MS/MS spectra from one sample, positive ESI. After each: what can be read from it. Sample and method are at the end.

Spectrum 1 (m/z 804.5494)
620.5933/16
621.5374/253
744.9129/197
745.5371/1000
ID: Ion formula probably C44H80NNaO8P+. (p = 0.55). Eluted at 17.7 min.
Peak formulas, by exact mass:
  621.5374 = C39H74O3P+ loss of C5H6NNaO5

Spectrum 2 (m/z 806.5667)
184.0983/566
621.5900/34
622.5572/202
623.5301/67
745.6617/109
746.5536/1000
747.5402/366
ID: Ion formula probably C46H81NO8P+. Eluted at 17.8 min.

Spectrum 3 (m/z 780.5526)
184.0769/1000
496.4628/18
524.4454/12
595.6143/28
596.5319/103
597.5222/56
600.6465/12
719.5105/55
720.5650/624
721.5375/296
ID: Ion formula probably C44H79NO8P+. Eluted at 17.8 min.

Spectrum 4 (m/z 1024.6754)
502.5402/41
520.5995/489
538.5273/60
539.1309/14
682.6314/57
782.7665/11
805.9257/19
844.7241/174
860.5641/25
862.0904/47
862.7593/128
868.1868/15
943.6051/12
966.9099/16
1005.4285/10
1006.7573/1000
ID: Ion formula probably C52H98NO18+. This scan alone may not settle the call. Some main peaks are unassigned, so the spectrum may be mixed. Eluted at 17.8 min.

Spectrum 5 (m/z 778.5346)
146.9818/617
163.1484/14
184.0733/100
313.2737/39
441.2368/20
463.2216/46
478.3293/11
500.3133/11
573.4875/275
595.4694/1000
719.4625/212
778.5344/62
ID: Ion formula probably C42H78NNaO8P+. (p = 0.51). Eluted at 18.0 min.
Peak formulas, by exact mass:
  146.9818 = C2H5NaO4P+
  463.2216 = C23H37NaO6P+
  573.4875 = C37H65O4+
  719.4625 = C39H69NaO8P+ loss of C3H9N
  778.5344 = C42H78NNaO8P+ (precursor)

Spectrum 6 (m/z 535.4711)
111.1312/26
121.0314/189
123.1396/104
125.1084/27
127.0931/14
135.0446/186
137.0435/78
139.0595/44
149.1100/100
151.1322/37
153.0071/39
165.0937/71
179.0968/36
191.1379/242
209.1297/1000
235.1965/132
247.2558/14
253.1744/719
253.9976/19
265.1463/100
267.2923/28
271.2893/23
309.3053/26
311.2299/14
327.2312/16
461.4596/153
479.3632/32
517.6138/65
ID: The ion is C34H63O4+. This scan alone may not settle the call. Some main peaks are unassigned, so the spectrum may be mixed. Eluted at 18.1 min.

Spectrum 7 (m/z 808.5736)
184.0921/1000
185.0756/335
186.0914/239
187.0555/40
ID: Ion formula probably C46H81NO8P+. The selected precursor is its M+2 isotope peak. Eluted at 18.4 min.

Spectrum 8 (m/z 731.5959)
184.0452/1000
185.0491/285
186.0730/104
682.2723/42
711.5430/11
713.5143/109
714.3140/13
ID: Ion formula probably C41H82N2O6P+. The selected precursor is its M+2 isotope peak. Eluted at 18.7 min.

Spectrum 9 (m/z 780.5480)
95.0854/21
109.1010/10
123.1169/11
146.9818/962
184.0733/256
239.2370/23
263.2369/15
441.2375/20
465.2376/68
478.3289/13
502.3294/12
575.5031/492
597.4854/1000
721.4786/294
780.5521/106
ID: Ion C42H80NNaO8P+, likely [M+Na]+ of C42H80NO8P; structure open. Class: Glycerophospholipids. (p = 0.83). Eluted at 19.2 min.
Peak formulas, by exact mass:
  146.9818 = C2H5NaO4P+
  465.2376 = C23H39NaO6P+
  721.4786 = C39H71NaO8P+ loss of C3H9N
  780.5521 = C42H80NNaO8P+ (precursor)

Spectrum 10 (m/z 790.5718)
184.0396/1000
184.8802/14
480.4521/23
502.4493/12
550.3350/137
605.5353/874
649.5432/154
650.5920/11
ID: Ion formula probably C46H81NO7P+. Class: Glycerophospholipids. (p = 0.72). Eluted at 19.3 min.
Peak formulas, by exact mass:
  184.0396 = C11H6NO2+
  649.5432 = C43H71NO3+•

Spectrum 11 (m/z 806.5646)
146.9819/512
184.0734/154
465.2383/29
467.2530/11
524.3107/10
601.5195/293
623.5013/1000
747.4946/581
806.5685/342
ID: Probably PC 36:3, C44H82NO8P, as [M+Na]+. (p = 0.84). Eluted at 19.3 min.
Peak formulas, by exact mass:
  146.9819 = C2H5NaO4P+
  601.5195 = C39H69O4+
  747.4946 = C41H73NaO8P+ loss of C3H9N
  806.5685 = C44H82NNaO8P+ (precursor)

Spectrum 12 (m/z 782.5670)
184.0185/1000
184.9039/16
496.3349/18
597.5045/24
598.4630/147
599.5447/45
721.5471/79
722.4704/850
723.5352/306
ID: Ion formula probably C44H81NO8P+. This scan alone may not settle the call. Some main peaks are unassigned, so the spectrum may be mixed. Eluted at 19.3 min.

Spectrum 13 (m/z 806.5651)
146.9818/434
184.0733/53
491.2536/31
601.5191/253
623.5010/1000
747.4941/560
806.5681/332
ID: Probably PC 36:3, C44H82NO8P, as [M+Na]+. (p = 0.84). Eluted at 19.6 min.
Peak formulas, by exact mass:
  146.9818 = C2H5NaO4P+
  601.5191 = C39H69O4+
  747.4941 = C41H73NaO8P+ loss of C3H9N
  806.5681 = C44H82NNaO8P+ (precursor)

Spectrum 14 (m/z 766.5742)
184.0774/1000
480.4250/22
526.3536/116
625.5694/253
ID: Ion formula probably C44H81NO7P+. Eluted at 19.7 min.

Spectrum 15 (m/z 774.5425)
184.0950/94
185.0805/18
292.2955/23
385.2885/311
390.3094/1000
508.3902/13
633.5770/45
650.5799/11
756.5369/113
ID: Ion formula probably C45H77NO7P+. This scan alone may not settle the call. Eluted at 19.9 min.

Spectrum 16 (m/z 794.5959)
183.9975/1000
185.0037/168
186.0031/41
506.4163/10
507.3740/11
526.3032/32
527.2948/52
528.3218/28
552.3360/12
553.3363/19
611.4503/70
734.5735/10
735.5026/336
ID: Ion formula probably C46H83NO7P+. The selected precursor is its M+2 isotope peak. Eluted at 20.0 min.

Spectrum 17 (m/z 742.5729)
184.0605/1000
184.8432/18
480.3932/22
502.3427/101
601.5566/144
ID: Ion C42H81NO7P+, likely [M+H]+ of C42H80NO7P; structure open. (p = 0.78). Eluted at 20.1 min.
Peak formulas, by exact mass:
  184.0605 = C8H10NO4+
  601.5566 = C40H73O3+ loss of C2H8NO4P

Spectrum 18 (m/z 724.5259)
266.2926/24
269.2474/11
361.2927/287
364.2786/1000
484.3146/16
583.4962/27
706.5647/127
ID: Ion formula probably C41H75NO7P+. This scan alone may not settle the call. Eluted at 20.2 min.

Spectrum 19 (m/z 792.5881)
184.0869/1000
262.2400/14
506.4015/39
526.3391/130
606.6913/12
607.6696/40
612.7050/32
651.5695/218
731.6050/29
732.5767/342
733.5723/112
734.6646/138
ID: Ion formula probably C46H83NO7P+. This scan alone may not settle the call. Eluted at 20.2 min.

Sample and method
Organism or sample type: Homo sapiens
Mass spectrometer: LTQ Velos ETD
Material: blood plasma
Method: LC-MS/MS lipidomics positive mode
Clinical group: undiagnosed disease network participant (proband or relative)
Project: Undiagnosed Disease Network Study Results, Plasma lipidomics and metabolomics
